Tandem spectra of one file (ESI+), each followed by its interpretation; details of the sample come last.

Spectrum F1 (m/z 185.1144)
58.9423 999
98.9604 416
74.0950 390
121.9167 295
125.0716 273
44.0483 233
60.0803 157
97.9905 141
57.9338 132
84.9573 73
Likely inorganic or metal-containing ion. A better scan would help confirm this. It comes off at 318 s.

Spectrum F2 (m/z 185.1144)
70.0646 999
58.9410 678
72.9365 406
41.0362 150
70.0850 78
Likely inorganic or metal-containing ion. A better scan would help confirm this. It comes off at 318 s.

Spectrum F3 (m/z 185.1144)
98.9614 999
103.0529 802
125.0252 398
Tentative composition C8H18NaO3+. This ion alone may not settle the call. Some main peaks are unassigned, so the spectrum may be mixed. It comes off at 321 s.

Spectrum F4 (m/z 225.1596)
159.0926 999
137.0704 670 C7H9N2O+ loss of C5H12O
177.1021 660 C10H13N2O+ loss of C2H8O
68.0499 631 C4H6N+ loss of C8H15NO2
163.0857 626 C9H11N2O+ loss of C3H10O
145.0759 540 C9H9N2+ loss of C3H12O2
81.0447 487 C4H5N2+ loss of C8H16O2
149.1065 476 C9H13N2+ loss of C3H8O2
108.0671 415 C6H8N2+•
96.0804 387 C6H10N+ loss of C6H11NO2
79.0526 367
81.0558 359
94.0640 357 C6H8N+ loss of C6H13NO2
149.0705 334
77.0382 315 C6H5+ loss of C6H16N2O2
56.0490 257 C3H6N+ loss of C9H15NO2
135.0921 239 C8H11N2+ loss of C4H10O2
108.0792 207
C12H21N2O2+; most likely C12H20N2O2 as [M+H]+. No structure assigned. A better scan would help confirm this. It comes off at 322 s.

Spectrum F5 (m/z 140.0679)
96.0779 999 C4H11NNa+ loss of CO2
122.0235 215
94.0655 199
52.9990 179 CH2NaO+ loss of C4H9NO
81.0690 125
98.9850 100
140.0681 73 C5H11NNaO2+ (precursor)
96.1149 36
C5H11NNaO2+; most likely C5H11NO2 as [M+Na]+. No structure assigned. A better scan would help confirm this. It comes off at 322 s.
Possible structures for C5H11NO2 [M+Na]+ (probability): Amyl nitrite, CC(C)CCON=O 26%; Isovaline, CCC(C)(N)C(=O)O 3%; butyl carbamate, CCCCOC(N)=O 3%; something else 68%

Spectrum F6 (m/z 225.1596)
207.1496 999 C12H19N2O+ loss of H2O
165.1018 170 C9H13N2O+ loss of C3H8O
96.0807 126 C6H10N+ loss of C6H11NO2
109.0393 49 C5H5N2O+ loss of C7H16O
189.1370 46 C12H17N2+ loss of 2 H2O
160.0992 45
94.0645 40
108.0789 31
C12H21N2O2+; most likely C12H20N2O2 as [M+H]+. No structure assigned. A better scan would help confirm this. It comes off at 323 s.

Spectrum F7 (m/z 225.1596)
108.0686 999 C6H8N2+•
159.0924 933
163.0866 894 C9H11N2O+ loss of C3H10O
137.0704 819 C7H9N2O+ loss of C5H12O
81.0448 615 C4H5N2+ loss of C8H16O2
79.0539 511 C6H7+ loss of C6H14N2O2
68.0491 489 C4H6N+ loss of C8H15NO2
107.0596 480 C6H7N2+ loss of C6H14O2
121.0758 479 C7H9N2+ loss of C5H12O2
145.0763 465 C9H9N2+ loss of C3H12O2
67.0406 441
55.0536 427 C4H7+ loss of C8H14N2O2
42.0333 423 C2H4N+ loss of C10H17NO2
54.0334 385 C3H4N+ loss of C9H17NO2
80.0496 363 C5H6N+ loss of C7H15NO2
135.0550 362
122.0828 345 C7H10N2+•
94.0654 328 C6H8N+ loss of C6H13NO2
C12H21N2O2+; most likely C12H20N2O2 as [M+H]+. No structure assigned. A better scan would help confirm this. It comes off at 323 s.

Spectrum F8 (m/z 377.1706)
359.1599 999 C19H23N2O5+ loss of H2O
200.1078 560
313.1566 270
69.0701 260 C5H9+
174.0913 246 C11H12NO+
290.0906 244 C14H14N2O5+•
296.1270 231 C18H18NO3+ loss of CH7NO3
228.0647 229 C13H10NO3+ loss of C6H15NO3
268.1340 226 C17H18NO2+ loss of C2H7NO4
295.1443 213 C18H19N2O2+ loss of CH6O4
142.0513 188 C9H6N2+•
202.0726 182 C11H10N2O2+•
202.1217 163 C13H16NO+ loss of C6H9NO5
146.0604 151 C9H8NO+
252.1412 142
314.1389 130 C18H20NO4+ loss of CH5NO2
245.0899 118 C13H13N2O3+ loss of C6H12O3
152.0290 111
Tentative composition C19H25N2O6+. It comes off at 324 s.

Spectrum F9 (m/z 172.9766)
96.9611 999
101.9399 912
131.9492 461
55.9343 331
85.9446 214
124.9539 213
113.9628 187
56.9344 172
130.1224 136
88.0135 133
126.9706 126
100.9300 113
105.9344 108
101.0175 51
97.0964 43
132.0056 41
Likely inorganic or metal-containing ion. It comes off at 324 s.

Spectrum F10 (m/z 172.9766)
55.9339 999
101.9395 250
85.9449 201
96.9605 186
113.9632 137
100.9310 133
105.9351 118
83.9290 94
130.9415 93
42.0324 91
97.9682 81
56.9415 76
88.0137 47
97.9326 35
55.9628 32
Likely inorganic or metal-containing ion. It comes off at 324 s.

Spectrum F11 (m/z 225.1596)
149.0707 999
95.0611 732 C5H7N2+ loss of C7H14O2
135.0920 668 C8H11N2+ loss of C4H10O2
68.0491 601 C4H6N+ loss of C8H15NO2
177.1016 588 C10H13N2O+ loss of C2H8O
81.0449 539 C4H5N2+ loss of C8H16O2
121.0756 529 C7H9N2+ loss of C5H12O2
92.0570 494
163.0860 453 C9H11N2O+ loss of C3H10O
122.0811 451
123.0911 429 C7H11N2+ loss of C5H10O2
80.0501 422 C5H6N+ loss of C7H15NO2
118.0642 408 C8H8N+ loss of C4H13NO2
149.1075 386 C9H13N2+ loss of C3H8O2
41.0384 360 C3H5+ loss of C9H16N2O2
81.0567 350
96.0792 350
150.0777 322 C8H10N2O+•
C12H21N2O2+; most likely C12H20N2O2 as [M+H]+. No structure assigned. A better scan would help confirm this. It comes off at 325 s.

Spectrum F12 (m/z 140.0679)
43.0170 999 C2H3O+ loss of C3H8NNaO
80.0497 826 C5H6N+ loss of H5NaO2
122.0972 476
51.0220 381 C4H3+ loss of CH8NNaO2
71.9279 186
80.0986 43
Tentative composition C5H11NNaO2+. A better scan would help confirm this. It comes off at 325 s.
Possible structures for C5H11NO2 [M+Na]+ (probability): VALINE, CC(C)C(N)C(=O)O 22%; Amyl nitrite, CC(C)CCON=O 3%; something else 75%

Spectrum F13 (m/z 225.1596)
207.1492 999 C12H19N2O+ loss of H2O
165.1014 162 C9H13N2O+ loss of C3H8O
167.1171 130 C9H15N2O+ loss of C3H6O
181.1342 107 C10H17N2O+ loss of C2H4O
179.1163 88 C10H15N2O+ loss of C2H6O
42.0339 85 C2H4N+ loss of C10H17NO2
43.0542 82 C3H7+ loss of C9H14N2O2
94.9724 80
225.1607 74 C12H21N2O2+ (precursor)
208.1495 68
178.1124 66
189.1490 59
123.0561 50
189.1333 44
177.1032 38
192.1242 33
207.9200 33
C12H21N2O2+; most likely C12H20N2O2 as [M+H]+. No structure assigned. It comes off at 327 s.
Possible structures for C12H20N2O2 [M+H]+ (probability): Deoxyneo-beta-hydroxyaspergillic acid, CC(C)Cc1ncc(CC(C)(C)O)[nH]c1=O 14%; something else 86%

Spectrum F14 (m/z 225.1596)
159.0916 999 C10H11N2+ loss of C2H10O2
81.0442 996 C4H5N2+ loss of C8H16O2
163.0875 623
123.0548 617 C6H7N2O+ loss of C6H14O
43.0529 611
121.0762 526 C7H9N2+ loss of C5H12O2
67.0527 497
137.0714 493 C7H9N2O+ loss of C5H12O
81.0556 427
95.0587 404
108.0681 380 C6H8N2+•
148.0620 379
98.9366 345
151.0856 339 C8H11N2O+ loss of C4H10O
109.0765 328 C6H9N2+ loss of C6H12O2
145.0767 307 C9H9N2+ loss of C3H12O2
120.0809 285 C8H10N+ loss of C4H11NO2
171.0879 281
Tentative composition C12H21N2O2+. It comes off at 327 s.
Possible structures for C12H20N2O2 [M+H]+ (probability): Deoxyneo-beta-hydroxyaspergillic acid, CC(C)Cc1ncc(CC(C)(C)O)[nH]c1=O 14%; Ochramide A, CC(C)Cc1cnc(C(O)C(C)C)c(=O)[nH]1 8%; something else 78%

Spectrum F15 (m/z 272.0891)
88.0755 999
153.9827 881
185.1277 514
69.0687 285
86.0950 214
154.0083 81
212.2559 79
Composition C13H15NNaO4+; not identified further. This ion alone may not settle the call. It comes off at 327 s.

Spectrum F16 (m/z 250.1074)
147.0801 999 C10H11O+ loss of C3H5NO3
91.0540 905 C7H7+ loss of C6H9NO4
129.0698 848 C10H9+ loss of C3H7NO4
146.0970 113 C10H12N+ loss of C3H4O4
139.9621 113
42.0322 99
119.0861 97 C9H11+ loss of C4H5NO4
164.1039 81
76.0290 72
70.0644 69 C4H8N+ loss of C9H8O4
250.1070 66 C13H16NO4+ (precursor)
105.0712 53
73.0637 47 C4H9O+ loss of C9H7NO3
138.9813 46
190.0857 43 C11H12NO2+ loss of C2H4O2
43.0183 34
147.1649 33
C13H16NO4+; most likely C13H15NO4 as [M+H]+. No structure assigned. It comes off at 328 s.

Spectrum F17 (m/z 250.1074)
91.0533 999 C7H7+ loss of C6H9NO4
129.0694 336 C10H9+ loss of C3H7NO4
43.0176 324 C2H3O+
128.0635 262
159.0902 171
131.0843 162 C10H11+ loss of C3H5NO4
114.0551 147 C5H8NO2+ loss of C8H8O2
127.0540 87 C10H7+ loss of C3H9NO4
131.0684 81
77.0384 60 C6H5+ loss of C7H11NO4
93.0671 44
129.1565 34
C13H16NO4+; most likely C13H15NO4 as [M+H]+. No structure assigned. It comes off at 330 s.

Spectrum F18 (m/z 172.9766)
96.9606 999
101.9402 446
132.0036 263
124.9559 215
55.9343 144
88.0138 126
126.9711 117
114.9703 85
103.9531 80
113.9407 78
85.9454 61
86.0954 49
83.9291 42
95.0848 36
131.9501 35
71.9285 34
Likely inorganic or metal-containing ion. It comes off at 330 s.

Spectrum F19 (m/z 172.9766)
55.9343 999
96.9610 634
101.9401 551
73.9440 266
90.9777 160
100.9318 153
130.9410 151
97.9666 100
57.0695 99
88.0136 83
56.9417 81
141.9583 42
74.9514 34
Likely inorganic or metal-containing ion. It comes off at 330 s.

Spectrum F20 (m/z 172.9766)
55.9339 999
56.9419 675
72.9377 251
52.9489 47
Likely inorganic or metal-containing ion. It comes off at 330 s.

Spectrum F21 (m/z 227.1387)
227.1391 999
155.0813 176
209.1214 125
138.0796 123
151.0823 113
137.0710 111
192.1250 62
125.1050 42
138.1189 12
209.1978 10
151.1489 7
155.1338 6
C11H19N2O3+; most likely C11H18N2O3 as [M+H]+. No structure assigned. It comes off at 331 s.

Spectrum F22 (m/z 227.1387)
155.0827 999
138.0795 424
137.0707 364 C7H9N2O+ loss of C4H10O2
127.0498 303 C5H7N2O2+ loss of C6H12O
119.0612 294
152.0950 257 C8H12N2O+•
123.0560 175 C6H7N2O+ loss of C5H12O2
107.0488 168 C7H7O+ loss of C4H12N2O2
65.0380 155 C5H5+ loss of C6H14N2O3
177.1011 148 C10H13N2O+ loss of CH6O2
82.0650 145 C5H8N+ loss of C6H11NO3
209.1284 142 C11H17N2O2+ loss of H2O
108.0796 130 C7H10N+ loss of C4H9NO3
192.1243 123 C11H16N2O+•
167.1198 96
151.0890 74
165.1027 72 C9H13N2O+ loss of C2H6O2
139.9650 67
C11H19N2O3+; most likely C11H18N2O3 as [M+H]+. No structure assigned. It comes off at 331 s.

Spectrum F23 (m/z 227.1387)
123.0542 999 C6H7N2O+ loss of C5H12O2
69.0447 469 C3H5N2+ loss of C8H14O3
67.0530 326 C5H7+ loss of C6H12N2O3
81.0443 321 C4H5N2+ loss of C7H14O3
94.0649 316 C6H8N+ loss of C5H11NO3
177.1014 283 C10H13N2O+ loss of CH6O2
67.0160 269
109.0394 264 C5H5N2O+ loss of C6H14O2
73.0658 212
82.0643 168 C5H8N+ loss of C6H11NO3
156.0668 140
53.0373 140
40.0160 113
85.0378 96
55.0540 90 C4H7+ loss of C7H12N2O3
185.0726 86
68.0483 81 C4H6N+ loss of C7H13NO3
137.0697 50 C7H9N2O+ loss of C4H10O2
C11H19N2O3+; most likely C11H18N2O3 as [M+H]+. No structure assigned. It comes off at 331 s.

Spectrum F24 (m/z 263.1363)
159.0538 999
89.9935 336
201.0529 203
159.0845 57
Composition C12H20N2NaO3+; not identified further. This ion alone may not settle the call. It comes off at 333 s.

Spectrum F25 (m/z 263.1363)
191.0789 999 C8H12N2NaO2+ loss of C4H8O
263.1359 300 C12H20N2NaO3+ (precursor)
174.0761 240 C8H11N2NaO+•
159.0528 165 C7H8N2NaO+ loss of C5H12O2
148.0246 60
192.0817 33
217.0948 31
Tentative composition C12H20N2NaO3+. It comes off at 336 s.
Possible structures for C12H20N2O3 [M+Na]+ (probability): CCC(C)(O)c1cnc(CC(C)C)c(=O)n1O 10%; something else 90%

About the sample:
Source: Aspergillus section Flavi
MS platform: Agilent Quadrupole Time-of-Flight LC/MS
Study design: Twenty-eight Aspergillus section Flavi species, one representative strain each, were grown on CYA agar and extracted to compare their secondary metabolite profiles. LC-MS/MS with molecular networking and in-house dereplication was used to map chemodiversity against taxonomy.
Time: 7 days
Material: agar culture plugs
Extract: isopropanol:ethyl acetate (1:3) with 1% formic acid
Medium: Czapek yeast agar (CYA)
Dataset: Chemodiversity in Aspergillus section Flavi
